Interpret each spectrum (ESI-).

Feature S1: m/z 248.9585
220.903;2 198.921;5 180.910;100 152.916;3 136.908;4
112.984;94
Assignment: Likely inorganic or metal-containing ion. Estimated probability 0.80. The spectrum may be mixed. Elutes at 0.6 min. CE 25.

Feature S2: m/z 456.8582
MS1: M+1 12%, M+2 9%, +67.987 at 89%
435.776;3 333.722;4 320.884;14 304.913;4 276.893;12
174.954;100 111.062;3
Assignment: Likely inorganic or metal-containing ion. Estimated probability 0.80. Elutes at 0.6 min. CE 25.

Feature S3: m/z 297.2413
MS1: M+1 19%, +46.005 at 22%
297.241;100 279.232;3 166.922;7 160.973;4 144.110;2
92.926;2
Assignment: Tentative composition C18H33O3-. Elutes at 0.6 min. CE 25.

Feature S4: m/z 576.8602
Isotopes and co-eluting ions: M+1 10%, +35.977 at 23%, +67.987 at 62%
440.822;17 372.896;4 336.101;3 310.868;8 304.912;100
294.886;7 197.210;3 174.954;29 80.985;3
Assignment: Likely inorganic or metal-containing ion. Estimated probability 0.80. Elutes at 0.6 min. CE 25.

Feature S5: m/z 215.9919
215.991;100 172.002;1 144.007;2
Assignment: Likely inorganic or metal-containing ion. A better scan would help confirm this. Estimated probability 0.78. The spectrum may be mixed. Elutes at 0.6 min. CE 25.

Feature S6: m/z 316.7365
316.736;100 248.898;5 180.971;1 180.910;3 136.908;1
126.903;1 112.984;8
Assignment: Likely inorganic or metal-containing ion. Estimated probability 0.80. Elutes at 0.6 min. CE 25.

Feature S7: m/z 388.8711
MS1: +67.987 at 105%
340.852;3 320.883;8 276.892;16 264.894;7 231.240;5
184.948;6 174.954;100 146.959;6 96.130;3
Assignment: Likely inorganic or metal-containing ion. Estimated probability 0.80. Elutes at 0.6 min. CE 25.

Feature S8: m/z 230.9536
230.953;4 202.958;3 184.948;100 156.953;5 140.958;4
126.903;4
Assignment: Likely inorganic or metal-containing ion. Estimated probability 0.80. Elutes at 0.6 min. CE 25.

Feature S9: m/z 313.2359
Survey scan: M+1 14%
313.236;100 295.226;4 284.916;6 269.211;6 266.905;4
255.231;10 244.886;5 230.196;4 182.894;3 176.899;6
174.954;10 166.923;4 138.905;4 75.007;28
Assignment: C18H33O4-; most likely C18H34O4 as [M-H]-. No structure assigned. Elutes at 0.6 min. CE 25.

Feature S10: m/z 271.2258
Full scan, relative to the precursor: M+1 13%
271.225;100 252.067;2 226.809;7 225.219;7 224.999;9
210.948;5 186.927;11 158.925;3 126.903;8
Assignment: Tentative composition C16H31O3-. Elutes at 0.6 min. CE 25.

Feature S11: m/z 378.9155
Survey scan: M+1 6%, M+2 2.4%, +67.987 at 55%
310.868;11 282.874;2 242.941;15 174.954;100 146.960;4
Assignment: Likely inorganic or metal-containing ion. Estimated probability 0.80. Elutes at 0.6 min. CE 25.

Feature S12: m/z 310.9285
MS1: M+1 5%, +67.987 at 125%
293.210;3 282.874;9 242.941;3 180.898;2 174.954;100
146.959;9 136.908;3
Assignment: Likely inorganic or metal-containing ion. Estimated probability 0.80. Elutes at 0.6 min. CE 25.

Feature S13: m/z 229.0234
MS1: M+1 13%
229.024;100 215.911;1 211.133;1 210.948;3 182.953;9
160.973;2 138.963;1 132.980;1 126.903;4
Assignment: Likely inorganic or metal-containing ion. Estimated probability 0.80. Elutes at 0.6 min. CE 25.

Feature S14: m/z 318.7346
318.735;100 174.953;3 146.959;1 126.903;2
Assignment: Likely inorganic or metal-containing ion. A better scan would help confirm this. Estimated probability 0.78. Elutes at 0.6 min. CE 25.

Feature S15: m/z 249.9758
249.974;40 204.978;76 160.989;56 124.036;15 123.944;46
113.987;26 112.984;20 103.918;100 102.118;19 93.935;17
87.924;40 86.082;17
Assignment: Likely inorganic or metal-containing ion. Estimated probability 0.80. Elutes at 0.6 min. CE 25.

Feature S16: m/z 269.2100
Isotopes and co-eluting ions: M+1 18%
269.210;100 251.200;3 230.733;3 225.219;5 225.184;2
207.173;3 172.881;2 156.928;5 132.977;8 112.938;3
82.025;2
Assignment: Tentative composition C16H29O3-. A better scan would help confirm this. Elutes at 0.6 min. CE 25.

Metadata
Sample origin: Mus musculus
Acquired on: Thermo Q Exactive Plus Orbitrap
Material: liver
Treatment: high-fat diet
Method: negative mode, reversed phase C18
Genotype: wild type
Time: 16 weeks
Run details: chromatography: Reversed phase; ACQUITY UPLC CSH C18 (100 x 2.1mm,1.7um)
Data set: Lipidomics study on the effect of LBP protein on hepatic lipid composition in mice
